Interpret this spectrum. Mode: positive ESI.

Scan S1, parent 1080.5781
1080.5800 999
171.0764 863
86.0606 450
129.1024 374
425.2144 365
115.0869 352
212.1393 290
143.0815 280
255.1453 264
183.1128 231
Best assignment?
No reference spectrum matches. No confident formula. Low-mass fragments fit 171.0764 C7H11N2O3+, 143.0815 C6H11N2O2+, 129.1024 C6H13N2O+, 115.0869 C5H11N2O+, 86.0606 C4H8NO+. tR 135 s.

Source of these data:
Mass spectrometer: Q Exactive
Sample: run type: medium control; extract: PPL SPE, not acidified; medium: iron-free medium
Project: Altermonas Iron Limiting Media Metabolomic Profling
Keywords: Altermonas, Petrobactin, Siderophores, Metabolomics
